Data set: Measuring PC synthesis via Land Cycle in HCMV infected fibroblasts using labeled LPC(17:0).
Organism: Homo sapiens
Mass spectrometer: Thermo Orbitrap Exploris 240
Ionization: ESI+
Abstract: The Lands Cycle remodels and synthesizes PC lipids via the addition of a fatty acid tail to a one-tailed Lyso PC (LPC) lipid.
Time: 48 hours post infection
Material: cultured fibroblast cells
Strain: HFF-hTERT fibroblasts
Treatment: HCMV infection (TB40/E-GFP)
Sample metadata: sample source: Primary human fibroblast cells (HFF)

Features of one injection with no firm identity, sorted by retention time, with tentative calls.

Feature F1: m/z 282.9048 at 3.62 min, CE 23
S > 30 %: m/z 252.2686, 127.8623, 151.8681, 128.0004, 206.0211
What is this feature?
Best ion formula, uncertain: C8H5KO3PS2+. A better scan would help confirm this. The spectrum may be mixed.

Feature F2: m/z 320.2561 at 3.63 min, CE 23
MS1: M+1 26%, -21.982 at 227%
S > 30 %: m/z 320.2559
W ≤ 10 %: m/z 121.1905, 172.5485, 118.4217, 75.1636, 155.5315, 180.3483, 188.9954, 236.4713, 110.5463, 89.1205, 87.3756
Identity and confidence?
The ion is C18H35NNaO2+. Another ion of the same compound would help confirm this.

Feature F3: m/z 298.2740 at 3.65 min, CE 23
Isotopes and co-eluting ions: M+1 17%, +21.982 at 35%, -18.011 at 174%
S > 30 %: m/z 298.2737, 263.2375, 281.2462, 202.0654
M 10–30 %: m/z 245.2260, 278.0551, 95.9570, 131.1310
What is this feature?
The ion is C18H36NO2+.

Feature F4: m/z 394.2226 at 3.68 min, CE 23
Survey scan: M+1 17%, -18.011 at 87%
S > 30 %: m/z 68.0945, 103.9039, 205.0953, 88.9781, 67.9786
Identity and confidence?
Best ion formula, uncertain: C21H32NO6+. Another ion of the same compound would help confirm this.

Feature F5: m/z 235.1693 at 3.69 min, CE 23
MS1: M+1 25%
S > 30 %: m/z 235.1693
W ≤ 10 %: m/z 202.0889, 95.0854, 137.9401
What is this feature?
Best ion formula, uncertain: C15H23O2+. A better scan would help confirm this.

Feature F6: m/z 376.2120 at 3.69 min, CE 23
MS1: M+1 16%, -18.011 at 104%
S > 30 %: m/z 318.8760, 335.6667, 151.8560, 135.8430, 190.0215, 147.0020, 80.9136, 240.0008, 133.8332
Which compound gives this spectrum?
Best ion formula, uncertain: C21H30NO5+. A better scan would help confirm this. Much of the strong signal is not assigned to this ion.

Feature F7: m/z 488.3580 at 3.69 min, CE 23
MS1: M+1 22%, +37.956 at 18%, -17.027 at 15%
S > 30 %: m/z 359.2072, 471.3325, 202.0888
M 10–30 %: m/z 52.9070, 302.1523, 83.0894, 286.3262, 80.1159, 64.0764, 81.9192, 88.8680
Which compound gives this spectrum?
Best ion formula, uncertain: C26H50NO7+.

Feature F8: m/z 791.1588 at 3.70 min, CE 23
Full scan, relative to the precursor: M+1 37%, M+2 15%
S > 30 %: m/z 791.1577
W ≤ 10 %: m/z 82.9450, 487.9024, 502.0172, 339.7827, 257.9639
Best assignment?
Best ion formula, uncertain: C40H32NaO16+. Another ion of the same compound would help confirm this.

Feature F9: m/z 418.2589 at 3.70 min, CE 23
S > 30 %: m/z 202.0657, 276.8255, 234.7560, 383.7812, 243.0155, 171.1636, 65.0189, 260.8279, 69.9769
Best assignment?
Best ion formula, uncertain: C24H36NO5+. Much of the strong signal is not assigned to this ion. The spectrum may be mixed.

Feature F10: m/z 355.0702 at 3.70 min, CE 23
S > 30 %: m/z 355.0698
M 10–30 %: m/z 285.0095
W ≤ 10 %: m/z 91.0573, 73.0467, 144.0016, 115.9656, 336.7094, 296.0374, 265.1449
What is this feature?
Likely siloxane background ion. (p = 0.95)

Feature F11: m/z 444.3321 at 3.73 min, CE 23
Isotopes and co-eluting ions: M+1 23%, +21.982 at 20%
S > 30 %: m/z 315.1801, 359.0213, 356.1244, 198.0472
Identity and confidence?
Best ion formula, uncertain: C24H46NO6+.

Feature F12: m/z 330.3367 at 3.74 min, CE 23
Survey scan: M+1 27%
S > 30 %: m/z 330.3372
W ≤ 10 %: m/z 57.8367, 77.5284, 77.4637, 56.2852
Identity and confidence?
Best ion formula, uncertain: C20H44NO2+. A better scan would help confirm this.

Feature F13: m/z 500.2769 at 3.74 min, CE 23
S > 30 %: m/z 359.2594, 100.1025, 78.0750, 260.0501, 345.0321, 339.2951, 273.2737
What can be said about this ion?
The ion is C25H43NO7P+. A better scan would help confirm this. The spectrum may be mixed.

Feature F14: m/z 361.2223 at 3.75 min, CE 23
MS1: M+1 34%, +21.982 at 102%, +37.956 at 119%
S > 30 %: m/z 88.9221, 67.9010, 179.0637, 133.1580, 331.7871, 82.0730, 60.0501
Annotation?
Best ion formula, uncertain: C18H33O7+. A better scan would help confirm this. Much of the strong signal is not assigned to this ion.

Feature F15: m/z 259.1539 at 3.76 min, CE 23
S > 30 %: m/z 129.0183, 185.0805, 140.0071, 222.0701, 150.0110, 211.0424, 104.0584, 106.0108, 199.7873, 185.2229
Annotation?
Best ion formula, uncertain: C13H23O5+. A better scan would help confirm this.

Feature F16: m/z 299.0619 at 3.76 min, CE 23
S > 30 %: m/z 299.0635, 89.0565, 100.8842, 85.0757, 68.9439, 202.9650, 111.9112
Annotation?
Likely inorganic or metal-containing ion. (p = 0.65) The spectrum may be mixed.

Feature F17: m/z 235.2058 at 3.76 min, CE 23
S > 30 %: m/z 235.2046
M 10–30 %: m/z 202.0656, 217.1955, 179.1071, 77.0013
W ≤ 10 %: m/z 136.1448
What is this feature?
Best ion formula, uncertain: C16H27O+. A better scan would help confirm this. The spectrum may be mixed.

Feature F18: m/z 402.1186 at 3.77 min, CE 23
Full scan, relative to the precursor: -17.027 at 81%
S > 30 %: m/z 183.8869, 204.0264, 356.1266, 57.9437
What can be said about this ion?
Best ion formula, uncertain: C20H20NO8+. Another ion of the same compound would help confirm this. Much of the strong signal is not assigned to this ion.

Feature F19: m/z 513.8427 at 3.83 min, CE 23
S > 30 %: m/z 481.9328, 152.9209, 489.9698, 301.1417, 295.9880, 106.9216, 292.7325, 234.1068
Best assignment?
Likely inorganic or metal-containing ion. (p = 0.65)

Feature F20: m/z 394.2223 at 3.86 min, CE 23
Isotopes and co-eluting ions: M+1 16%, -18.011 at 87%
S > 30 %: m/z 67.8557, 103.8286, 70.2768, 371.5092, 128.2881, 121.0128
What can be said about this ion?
Best ion formula, uncertain: C21H32NO6+. Another ion of the same compound would help confirm this. Much of the strong signal is not assigned to this ion.

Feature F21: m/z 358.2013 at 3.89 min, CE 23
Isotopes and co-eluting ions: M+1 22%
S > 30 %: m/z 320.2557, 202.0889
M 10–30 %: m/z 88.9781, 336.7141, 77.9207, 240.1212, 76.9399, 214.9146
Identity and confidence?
Best ion formula, uncertain: C21H28NO4+. A better scan would help confirm this. Much of the strong signal is not assigned to this ion.

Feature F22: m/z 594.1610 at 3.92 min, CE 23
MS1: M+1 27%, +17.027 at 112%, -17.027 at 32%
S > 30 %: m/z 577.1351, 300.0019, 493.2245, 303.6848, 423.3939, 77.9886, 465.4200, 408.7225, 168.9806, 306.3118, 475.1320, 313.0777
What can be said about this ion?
Best ion formula, uncertain: C30H28NO12+. A better scan would help confirm this. Much of the strong signal is not assigned to this ion.

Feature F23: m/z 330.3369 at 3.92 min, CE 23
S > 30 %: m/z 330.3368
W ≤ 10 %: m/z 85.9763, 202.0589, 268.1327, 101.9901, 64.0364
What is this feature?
Best ion formula, uncertain: C20H44NO2+.

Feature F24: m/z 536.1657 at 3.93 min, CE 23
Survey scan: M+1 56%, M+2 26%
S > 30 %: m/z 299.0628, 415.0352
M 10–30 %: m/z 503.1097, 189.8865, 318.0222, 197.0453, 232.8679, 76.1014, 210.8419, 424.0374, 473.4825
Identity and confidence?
Likely siloxane background ion. A better scan would help confirm this. (p = 0.93)

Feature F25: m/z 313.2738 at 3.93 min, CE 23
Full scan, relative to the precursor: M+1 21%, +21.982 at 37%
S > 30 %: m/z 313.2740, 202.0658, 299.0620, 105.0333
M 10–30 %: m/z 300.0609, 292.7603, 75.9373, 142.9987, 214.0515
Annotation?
Best ion formula, uncertain: C19H37O3+. May be an in-source fragment.
